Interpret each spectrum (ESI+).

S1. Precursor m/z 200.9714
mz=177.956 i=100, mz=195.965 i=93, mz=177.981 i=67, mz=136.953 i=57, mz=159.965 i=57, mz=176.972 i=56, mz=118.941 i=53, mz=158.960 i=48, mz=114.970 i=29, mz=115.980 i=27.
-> Likely inorganic or metal-containing ion. Estimated probability 0.80. RT = 14.8 min

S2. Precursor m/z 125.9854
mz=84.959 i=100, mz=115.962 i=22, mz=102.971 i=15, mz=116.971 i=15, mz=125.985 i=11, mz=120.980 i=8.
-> Likely inorganic or metal-containing ion. Estimated probability 0.80. RT = 14.8 min

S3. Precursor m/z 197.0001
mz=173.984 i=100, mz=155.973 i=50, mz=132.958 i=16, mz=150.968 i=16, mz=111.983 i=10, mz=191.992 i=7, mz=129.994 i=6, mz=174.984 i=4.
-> Likely inorganic or metal-containing ion. Estimated probability 0.80. RT = 14.8 min

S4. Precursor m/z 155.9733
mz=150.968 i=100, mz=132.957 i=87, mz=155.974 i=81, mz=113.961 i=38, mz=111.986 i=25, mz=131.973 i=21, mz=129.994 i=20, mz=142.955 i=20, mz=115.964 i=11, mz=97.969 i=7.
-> Likely inorganic or metal-containing ion. Estimated probability 0.80. RT = 14.9 min

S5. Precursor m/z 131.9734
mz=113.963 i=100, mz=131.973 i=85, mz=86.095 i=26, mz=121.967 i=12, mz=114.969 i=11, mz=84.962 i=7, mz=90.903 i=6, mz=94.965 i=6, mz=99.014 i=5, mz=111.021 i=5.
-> Likely inorganic or metal-containing ion. Estimated probability 0.80. RT = 14.9 min

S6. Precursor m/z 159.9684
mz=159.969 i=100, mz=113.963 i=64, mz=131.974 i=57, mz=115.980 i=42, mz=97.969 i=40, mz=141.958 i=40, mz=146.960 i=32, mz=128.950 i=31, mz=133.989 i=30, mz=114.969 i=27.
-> Likely inorganic or metal-containing ion. Estimated probability 0.80. RT = 14.9 min

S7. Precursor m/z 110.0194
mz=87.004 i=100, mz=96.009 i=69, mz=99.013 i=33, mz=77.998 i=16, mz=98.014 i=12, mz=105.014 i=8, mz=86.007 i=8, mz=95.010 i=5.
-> Likely magnesium adduct ion: MgC2H7O2Na+. This scan alone may not settle the call. Estimated probability 0.80. RT = 14.9 min

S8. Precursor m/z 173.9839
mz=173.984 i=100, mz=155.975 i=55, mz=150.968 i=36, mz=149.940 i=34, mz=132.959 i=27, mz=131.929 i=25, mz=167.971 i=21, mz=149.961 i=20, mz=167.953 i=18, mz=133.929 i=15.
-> Likely inorganic or metal-containing ion. Estimated probability 0.65. RT = 14.9 min

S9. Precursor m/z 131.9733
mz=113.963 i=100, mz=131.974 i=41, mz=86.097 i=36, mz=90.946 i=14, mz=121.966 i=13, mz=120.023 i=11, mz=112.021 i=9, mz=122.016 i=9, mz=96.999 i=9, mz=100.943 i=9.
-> Likely inorganic or metal-containing ion. Estimated probability 0.80. RT = 14.9 min

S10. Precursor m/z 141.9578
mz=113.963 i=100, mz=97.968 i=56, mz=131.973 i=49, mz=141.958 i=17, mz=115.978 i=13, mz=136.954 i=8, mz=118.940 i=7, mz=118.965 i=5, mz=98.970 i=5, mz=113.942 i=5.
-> Likely inorganic or metal-containing ion. Estimated probability 0.80. RT = 14.9 min

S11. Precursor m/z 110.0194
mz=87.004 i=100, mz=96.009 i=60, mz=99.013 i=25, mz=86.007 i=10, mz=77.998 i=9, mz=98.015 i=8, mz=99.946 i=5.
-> Likely magnesium adduct ion: MgC2H7O2Na+. This scan alone may not settle the call. Estimated probability 0.80. RT = 14.9 min

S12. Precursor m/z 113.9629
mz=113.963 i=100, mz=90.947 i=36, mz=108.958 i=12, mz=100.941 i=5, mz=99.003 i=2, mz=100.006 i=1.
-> Likely inorganic or metal-containing ion. Estimated probability 0.80. RT = 14.9 min

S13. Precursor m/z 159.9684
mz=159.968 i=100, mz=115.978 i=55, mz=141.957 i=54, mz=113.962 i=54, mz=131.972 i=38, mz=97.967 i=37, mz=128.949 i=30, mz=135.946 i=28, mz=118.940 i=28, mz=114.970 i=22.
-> Likely inorganic or metal-containing ion. Estimated probability 0.80. RT = 14.9 min

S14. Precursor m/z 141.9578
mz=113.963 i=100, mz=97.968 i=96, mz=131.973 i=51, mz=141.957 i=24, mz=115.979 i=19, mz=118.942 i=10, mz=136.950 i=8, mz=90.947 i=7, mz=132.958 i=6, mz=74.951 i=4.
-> Likely inorganic or metal-containing ion. Estimated probability 0.80. RT = 14.9 min

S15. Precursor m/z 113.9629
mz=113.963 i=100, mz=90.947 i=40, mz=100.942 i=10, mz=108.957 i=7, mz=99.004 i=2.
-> Likely inorganic or metal-containing ion. Estimated probability 0.80. RT = 14.9 min

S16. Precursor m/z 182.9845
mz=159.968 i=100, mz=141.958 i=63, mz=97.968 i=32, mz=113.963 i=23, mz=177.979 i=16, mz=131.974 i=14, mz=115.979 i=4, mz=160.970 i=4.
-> Likely inorganic or metal-containing ion. Estimated probability 0.80. RT = 14.9 min

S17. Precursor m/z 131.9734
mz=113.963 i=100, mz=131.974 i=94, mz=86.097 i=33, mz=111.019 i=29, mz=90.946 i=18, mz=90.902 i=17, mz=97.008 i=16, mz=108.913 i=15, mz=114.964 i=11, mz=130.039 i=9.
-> Likely inorganic or metal-containing ion. Estimated probability 0.80. RT = 14.9 min

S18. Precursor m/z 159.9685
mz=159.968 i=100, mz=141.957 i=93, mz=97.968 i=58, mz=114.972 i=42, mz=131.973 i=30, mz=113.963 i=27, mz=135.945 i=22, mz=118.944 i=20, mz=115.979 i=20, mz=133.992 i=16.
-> Likely inorganic or metal-containing ion. Estimated probability 0.80. RT = 14.9 min

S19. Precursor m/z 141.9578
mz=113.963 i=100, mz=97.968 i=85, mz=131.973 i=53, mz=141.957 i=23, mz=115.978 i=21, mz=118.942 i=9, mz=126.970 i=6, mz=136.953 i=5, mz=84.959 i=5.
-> Likely inorganic or metal-containing ion. Estimated probability 0.80. RT = 14.9 min

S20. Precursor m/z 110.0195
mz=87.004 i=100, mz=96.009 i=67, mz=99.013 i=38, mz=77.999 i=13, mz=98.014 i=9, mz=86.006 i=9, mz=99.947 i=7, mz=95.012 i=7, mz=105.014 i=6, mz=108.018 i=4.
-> Likely magnesium adduct ion: MgC2H7O2Na+. Estimated probability 0.81. RT = 14.9 min

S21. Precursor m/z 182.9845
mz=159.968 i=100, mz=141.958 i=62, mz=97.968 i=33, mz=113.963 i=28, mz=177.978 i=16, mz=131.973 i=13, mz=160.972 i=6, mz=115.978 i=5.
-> Likely inorganic or metal-containing ion. Estimated probability 0.80. RT = 14.9 min

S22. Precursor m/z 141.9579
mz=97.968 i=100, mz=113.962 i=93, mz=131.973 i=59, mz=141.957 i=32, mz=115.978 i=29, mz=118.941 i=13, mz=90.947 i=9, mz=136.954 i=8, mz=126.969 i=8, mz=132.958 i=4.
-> Likely inorganic or metal-containing ion. Estimated probability 0.80. RT = 14.9 min

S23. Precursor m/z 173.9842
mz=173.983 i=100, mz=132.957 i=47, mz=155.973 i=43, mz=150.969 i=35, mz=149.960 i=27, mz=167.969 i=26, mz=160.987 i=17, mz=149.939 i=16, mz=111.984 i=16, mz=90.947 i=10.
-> Likely inorganic or metal-containing ion. Estimated probability 0.80. RT = 14.9 min

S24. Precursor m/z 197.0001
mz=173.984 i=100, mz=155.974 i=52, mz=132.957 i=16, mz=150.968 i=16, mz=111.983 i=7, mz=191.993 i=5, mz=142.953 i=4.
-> Likely inorganic or metal-containing ion. Estimated probability 0.80. RT = 14.9 min

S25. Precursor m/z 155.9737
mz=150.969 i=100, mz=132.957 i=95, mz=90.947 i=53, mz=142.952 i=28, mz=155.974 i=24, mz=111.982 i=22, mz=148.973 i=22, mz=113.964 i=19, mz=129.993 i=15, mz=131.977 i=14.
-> Likely inorganic or metal-containing ion. Estimated probability 0.80. RT = 15.0 min

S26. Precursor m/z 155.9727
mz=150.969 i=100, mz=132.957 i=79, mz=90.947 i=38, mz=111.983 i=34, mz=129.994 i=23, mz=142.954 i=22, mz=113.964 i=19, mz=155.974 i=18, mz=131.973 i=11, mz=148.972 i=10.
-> Likely inorganic or metal-containing ion. Estimated probability 0.80. RT = 15.0 min

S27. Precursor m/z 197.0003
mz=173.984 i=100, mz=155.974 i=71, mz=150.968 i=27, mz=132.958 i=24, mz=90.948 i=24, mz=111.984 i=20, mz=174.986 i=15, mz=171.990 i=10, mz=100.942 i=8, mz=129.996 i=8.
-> Likely inorganic or metal-containing ion. Estimated probability 0.80. RT = 15.0 min

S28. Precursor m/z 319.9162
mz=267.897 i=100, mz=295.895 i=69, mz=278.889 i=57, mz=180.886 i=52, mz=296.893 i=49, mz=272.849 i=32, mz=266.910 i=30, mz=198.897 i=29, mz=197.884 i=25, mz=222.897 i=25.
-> Likely inorganic or metal-containing ion. Estimated probability 0.65. RT = 15.0 min

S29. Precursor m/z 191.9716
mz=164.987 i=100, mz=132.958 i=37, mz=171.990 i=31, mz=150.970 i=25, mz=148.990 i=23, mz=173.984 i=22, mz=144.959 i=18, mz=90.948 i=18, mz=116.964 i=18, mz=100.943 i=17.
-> Likely inorganic or metal-containing ion. Estimated probability 0.65. RT = 15.0 min

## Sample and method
Species: Mus musculus
Mass spectrometer: Bruker impact HD (Q-TOF)
Preparation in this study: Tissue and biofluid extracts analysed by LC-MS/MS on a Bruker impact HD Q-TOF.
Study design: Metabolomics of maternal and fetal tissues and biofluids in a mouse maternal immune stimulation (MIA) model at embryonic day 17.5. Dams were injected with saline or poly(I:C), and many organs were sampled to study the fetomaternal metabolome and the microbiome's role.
Run details: time: embryonic day 17.5
Title: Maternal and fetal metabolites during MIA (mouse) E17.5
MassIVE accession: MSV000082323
